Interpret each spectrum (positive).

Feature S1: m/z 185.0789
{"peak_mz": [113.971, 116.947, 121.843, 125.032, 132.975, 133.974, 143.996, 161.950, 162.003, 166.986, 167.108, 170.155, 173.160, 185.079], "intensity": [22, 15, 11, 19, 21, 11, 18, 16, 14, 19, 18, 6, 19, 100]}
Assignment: Tentative composition C7H14NaO4+. This ion alone may not settle the call. Much of the strong signal is not assigned to this ion. tR 1.5 min.

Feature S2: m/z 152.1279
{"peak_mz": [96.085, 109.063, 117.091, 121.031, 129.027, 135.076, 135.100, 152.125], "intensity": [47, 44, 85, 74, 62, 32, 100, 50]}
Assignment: Ion formula C6H18NO3+; adduct and structure open. A better scan would help confirm this. Much of the strong signal is not assigned to this ion. tR 1.4 min.

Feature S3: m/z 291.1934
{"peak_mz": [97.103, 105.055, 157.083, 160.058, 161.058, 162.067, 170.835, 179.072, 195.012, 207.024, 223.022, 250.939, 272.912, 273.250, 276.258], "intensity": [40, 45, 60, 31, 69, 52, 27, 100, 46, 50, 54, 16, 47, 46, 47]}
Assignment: Ion formula C18H27O3+; adduct and structure open. A better scan would help confirm this. Much of the strong signal is not assigned to this ion. tR 1.1 min.

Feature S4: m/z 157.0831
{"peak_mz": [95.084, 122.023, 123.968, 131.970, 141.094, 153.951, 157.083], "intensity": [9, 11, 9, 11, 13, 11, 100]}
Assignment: Tentative composition C6H14NaO3+. This ion alone may not settle the call. tR 1.5 min.

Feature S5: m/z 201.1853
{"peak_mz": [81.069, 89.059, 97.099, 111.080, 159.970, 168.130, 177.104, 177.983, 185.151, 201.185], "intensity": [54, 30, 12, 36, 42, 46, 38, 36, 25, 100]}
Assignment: Tentative composition C12H25O2+. tR 1.5 min.

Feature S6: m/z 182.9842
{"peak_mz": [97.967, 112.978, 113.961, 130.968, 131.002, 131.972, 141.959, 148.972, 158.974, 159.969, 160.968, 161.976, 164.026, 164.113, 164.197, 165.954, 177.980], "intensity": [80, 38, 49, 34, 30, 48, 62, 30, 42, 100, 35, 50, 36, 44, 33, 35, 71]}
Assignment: Reads as inorganic or metal-containing ion. Estimated probability 0.80. tR 1.3 min.

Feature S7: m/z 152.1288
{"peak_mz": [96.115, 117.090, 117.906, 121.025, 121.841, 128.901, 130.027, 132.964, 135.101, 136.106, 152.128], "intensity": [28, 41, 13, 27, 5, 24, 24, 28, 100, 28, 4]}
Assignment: Tentative composition C6H18NO3+. A better scan would help confirm this. tR 1.2 min.

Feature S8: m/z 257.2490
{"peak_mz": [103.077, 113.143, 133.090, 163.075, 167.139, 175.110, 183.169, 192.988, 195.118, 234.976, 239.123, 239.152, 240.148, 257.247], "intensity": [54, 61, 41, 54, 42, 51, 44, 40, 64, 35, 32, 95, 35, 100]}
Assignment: Tentative composition C16H33O2+. A better scan would help confirm this. Much of the strong signal is not assigned to this ion. tR 1.1 min.

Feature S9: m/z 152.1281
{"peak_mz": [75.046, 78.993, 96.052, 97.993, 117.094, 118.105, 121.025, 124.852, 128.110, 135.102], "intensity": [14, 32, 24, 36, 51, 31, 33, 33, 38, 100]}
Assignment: Tentative composition C6H18NO3+. A better scan would help confirm this. Much of the strong signal is not assigned to this ion. tR 1.1 min.

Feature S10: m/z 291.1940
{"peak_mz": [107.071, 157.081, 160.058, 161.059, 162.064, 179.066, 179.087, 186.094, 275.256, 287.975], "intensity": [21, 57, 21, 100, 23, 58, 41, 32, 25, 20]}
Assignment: Tentatively Octinoxate, CCCCC(CC)COC(=O)C=Cc1ccc(OC)cc1 (C18H26O3, [M+H]+). Much of the strong signal is not assigned to this ion. tR 1.3 min.

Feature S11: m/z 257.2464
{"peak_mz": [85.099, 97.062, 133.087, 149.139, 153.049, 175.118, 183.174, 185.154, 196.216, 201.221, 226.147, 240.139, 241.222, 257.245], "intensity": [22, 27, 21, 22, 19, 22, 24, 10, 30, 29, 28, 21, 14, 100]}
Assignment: Tentative composition C16H33O2+. A better scan would help confirm this. Much of the strong signal is not assigned to this ion. tR 1.2 min.

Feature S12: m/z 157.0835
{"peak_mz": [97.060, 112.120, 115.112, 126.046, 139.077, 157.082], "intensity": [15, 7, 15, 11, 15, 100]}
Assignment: Ion formula C6H14NaO3+; adduct and structure open. This ion alone may not settle the call. tR 1.5 min.

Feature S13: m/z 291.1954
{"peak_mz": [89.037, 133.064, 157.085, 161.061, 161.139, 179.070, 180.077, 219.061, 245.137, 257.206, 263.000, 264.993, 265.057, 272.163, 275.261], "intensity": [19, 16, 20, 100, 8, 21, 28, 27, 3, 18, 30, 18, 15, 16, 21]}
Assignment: [M+H]+ of C18H26O3; a weak lead is Octinoxate, CCCCC(CC)COC(=O)C=Cc1ccc(OC)cc1 or something close to it. Class: Cinnamic acids and derivatives. Estimated probability 0.61. tR 1.1 min.
Peak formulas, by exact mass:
133.064 C9H9O+
157.085 C8H13O3+
161.061 C10H9O2+
179.070 C10H11O3+
Ranked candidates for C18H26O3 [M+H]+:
Octinoxate, CCCCC(CC)COC(=O)C=Cc1ccc(OC)cc1 0.44
octyl 3-(4-methoxyphenyl)prop-2-enoate, CCCCCCCCOC(=O)C=Cc1ccc(OC)cc1 0.09
octan-2-yl (E)-3-(4-methoxyphenyl)prop-2-enoate, CCCCCCC(C)OC(=O)C=Cc1ccc(OC)cc1 0.07
octan-3-yl 3-(4-methoxyphenyl)prop-2-enoate, CCCCCC(CC)OC(=O)C=Cc1ccc(OC)cc1 0.06
4-ethylhexyl (E)-3-(4-methoxyphenyl)prop-2-enoate, CCC(CC)CCCOC(=O)C=Cc1ccc(OC)cc1 0.05
something else 0.29

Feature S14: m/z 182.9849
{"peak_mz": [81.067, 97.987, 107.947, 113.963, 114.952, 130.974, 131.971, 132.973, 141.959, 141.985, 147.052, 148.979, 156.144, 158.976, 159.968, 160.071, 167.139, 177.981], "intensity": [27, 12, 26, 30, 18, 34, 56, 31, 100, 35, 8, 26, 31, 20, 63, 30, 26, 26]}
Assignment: Reads as inorganic or metal-containing ion. A better scan would help confirm this. Estimated probability 0.78. tR 1.2 min.

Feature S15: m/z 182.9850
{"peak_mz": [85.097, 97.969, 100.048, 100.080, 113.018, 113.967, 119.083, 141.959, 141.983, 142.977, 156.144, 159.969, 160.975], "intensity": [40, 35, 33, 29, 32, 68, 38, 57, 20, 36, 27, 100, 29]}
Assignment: Reads as inorganic or metal-containing ion. A better scan would help confirm this. Estimated probability 0.78. tR 1.3 min.

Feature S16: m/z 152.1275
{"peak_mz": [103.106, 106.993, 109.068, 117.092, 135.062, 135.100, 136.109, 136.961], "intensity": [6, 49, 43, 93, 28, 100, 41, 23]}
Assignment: Ion C6H18NO3+, likely [M+NH4]+ of C6H14O3; structure open. A better scan would help confirm this. Estimated probability 0.87. tR 1.2 min.
Peak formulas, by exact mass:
117.092 C6H13O2+
135.100 C6H15O3+
Ranked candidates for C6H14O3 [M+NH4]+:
1,1'-oxydi-2-propanol, CC(O)COCC(C)O 0.11
2-(2-Ethoxyethoxy)ethanol, CCOCCOCCO 0.09
something else 0.80

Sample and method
Species named by the depositors: Homo sapiens
MS platform: maXis
Material: personal beauty product
Method: UPLC-Q-TOF maXis positive mode
Dataset: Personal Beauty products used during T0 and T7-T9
